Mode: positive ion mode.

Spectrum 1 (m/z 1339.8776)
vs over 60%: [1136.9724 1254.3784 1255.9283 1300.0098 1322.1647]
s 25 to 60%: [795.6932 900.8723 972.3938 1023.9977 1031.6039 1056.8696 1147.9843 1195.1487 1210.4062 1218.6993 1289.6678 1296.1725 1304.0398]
Ion formula probably C68H127N2O23+. This ion alone may not settle the call. Some main peaks are unassigned, so the spectrum may be mixed. tR 3625 s.

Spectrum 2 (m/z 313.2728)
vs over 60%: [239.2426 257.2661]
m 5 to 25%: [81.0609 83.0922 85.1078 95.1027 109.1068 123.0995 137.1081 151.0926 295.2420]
Ion formula probably C19H37O3+. This scan alone may not settle the call. Some main peaks are unassigned, so the spectrum may be mixed. tR 3645 s.

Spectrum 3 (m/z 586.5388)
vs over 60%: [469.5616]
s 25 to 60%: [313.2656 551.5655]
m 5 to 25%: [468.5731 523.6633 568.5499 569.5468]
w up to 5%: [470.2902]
Ion formula probably C35H72NO5+. This scan alone may not settle the call. Some main peaks are unassigned, so the spectrum may be mixed. tR 3640 s.

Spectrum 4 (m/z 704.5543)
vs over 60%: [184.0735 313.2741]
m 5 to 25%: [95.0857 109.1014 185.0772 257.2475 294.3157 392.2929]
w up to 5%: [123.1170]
Likely formula C39H78NO7P ([M+H]+, ion C39H79NO7P+). This scan alone may not settle the call. Estimated probability 0.77. tR 3620 s.
Fragment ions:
- 392.2929: C20H43NO4P+
- 313.2741: C19H37O3+
- 294.3157: C20H40N+
- 257.2475: C16H33O2+
- 184.0735: C5H15NO4P+
- 123.1170: C9H15+
- 109.1014: C8H13+
- 95.0857: C7H11+

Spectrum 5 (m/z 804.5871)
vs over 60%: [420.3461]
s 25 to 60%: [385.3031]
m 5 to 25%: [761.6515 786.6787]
The ion is C47H83NO7P+. Class: Glycerophospholipids. This scan alone may not settle the call. Estimated probability 0.98. tR 3638 s.
Fragment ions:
- 420.3461: C26H46NO3+

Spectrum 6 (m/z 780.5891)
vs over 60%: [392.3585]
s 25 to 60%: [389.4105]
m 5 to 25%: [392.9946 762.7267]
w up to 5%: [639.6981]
Tentatively the lipid PE 40:3 (C45H84NO8P, [M+H-H2O]+). Estimated probability 0.51. tR 3632 s.

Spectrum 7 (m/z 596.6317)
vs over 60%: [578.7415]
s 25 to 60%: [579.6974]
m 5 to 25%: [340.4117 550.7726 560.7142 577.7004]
Ion formula probably C39H82NO2+. This scan alone may not settle the call. tR 3650 s.

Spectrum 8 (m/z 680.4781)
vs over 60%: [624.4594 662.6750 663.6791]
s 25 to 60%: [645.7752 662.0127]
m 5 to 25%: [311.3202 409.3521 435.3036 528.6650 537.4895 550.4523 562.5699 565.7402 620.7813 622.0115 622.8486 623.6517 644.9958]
Ion formula probably C42H67NO4P+. This ion alone may not settle the call. tR 3625 s.

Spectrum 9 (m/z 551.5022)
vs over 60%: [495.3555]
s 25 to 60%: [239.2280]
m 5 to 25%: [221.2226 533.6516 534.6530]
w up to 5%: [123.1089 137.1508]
The ion is C35H67O4+. This scan alone may not settle the call. tR 3641 s.

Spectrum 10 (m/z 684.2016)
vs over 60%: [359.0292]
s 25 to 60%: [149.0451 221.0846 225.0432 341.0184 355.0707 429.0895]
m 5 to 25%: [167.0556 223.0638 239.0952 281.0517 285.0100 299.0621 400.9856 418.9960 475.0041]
Likely siloxane background ion. Estimated probability 0.95. tR 3632 s.

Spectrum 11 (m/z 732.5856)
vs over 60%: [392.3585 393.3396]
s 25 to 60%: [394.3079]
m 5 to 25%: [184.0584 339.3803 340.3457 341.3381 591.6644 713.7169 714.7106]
Tentatively the lipid PC O-33:1 (C41H82NO7P, [M+H]+). This scan alone may not settle the call. Estimated probability 0.64. tR 3646 s.

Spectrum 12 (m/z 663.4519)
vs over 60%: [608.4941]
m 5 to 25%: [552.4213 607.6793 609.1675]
The ion is C42H64O4P+. This scan alone may not settle the call. Some main peaks are unassigned, so the spectrum may be mixed. tR 3624 s.

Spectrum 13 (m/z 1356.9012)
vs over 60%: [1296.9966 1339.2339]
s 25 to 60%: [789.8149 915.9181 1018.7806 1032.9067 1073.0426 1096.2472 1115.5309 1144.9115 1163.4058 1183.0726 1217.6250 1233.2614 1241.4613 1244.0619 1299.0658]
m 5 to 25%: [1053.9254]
Ion formula probably C68H130N3O23+. This ion alone may not settle the call. Some main peaks are unassigned, so the spectrum may be mixed. tR 3629 s.

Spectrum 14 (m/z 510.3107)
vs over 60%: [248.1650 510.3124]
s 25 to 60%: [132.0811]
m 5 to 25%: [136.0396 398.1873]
Likely Cyasorb, CCCCCCCCOc1ccc(-c2nc(-c3ccc(C)cc3C)nc(-c3ccc(C)cc3C)n2)c(O)c1 (C33H39N3O2, [M+H]+). Class: Phenol ethers. Estimated probability 0.82. tR 3634 s.
Structure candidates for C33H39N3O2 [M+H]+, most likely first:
- Cyasorb, CCCCCCCCOc1ccc(-c2nc(-c3ccc(C)cc3C)nc(-c3ccc(C)cc3C)n2)c(O)c1 (82%)
- CCCCC(CC)COc1ccc(-c2nc(-c3ccc(C)cc3C)nc(-c3ccc(C)cc3C)n2)c(O)c1 (3%)
- not listed (15%)
Fragment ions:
- 510.3124: C33H40N3O2+ precursor
- 398.1873: C25H24N3O2+
- 248.1650: C15H22NO2+
- 136.0396: C7H6NO2+
- 132.0811: C9H10N+

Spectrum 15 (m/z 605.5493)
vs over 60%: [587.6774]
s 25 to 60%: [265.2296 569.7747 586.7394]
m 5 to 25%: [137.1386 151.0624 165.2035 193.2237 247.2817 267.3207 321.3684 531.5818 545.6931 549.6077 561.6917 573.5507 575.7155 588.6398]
Ion formula probably C39H73O4+. This scan alone may not settle the call. tR 3652 s.

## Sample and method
Species: Homo sapiens
Instrument: LTQ Orbitrap Velos
Material: primary lung fibroblasts
Method: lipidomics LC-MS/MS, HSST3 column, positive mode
Time: 24 h
Treatment: mock infection (control)
Project: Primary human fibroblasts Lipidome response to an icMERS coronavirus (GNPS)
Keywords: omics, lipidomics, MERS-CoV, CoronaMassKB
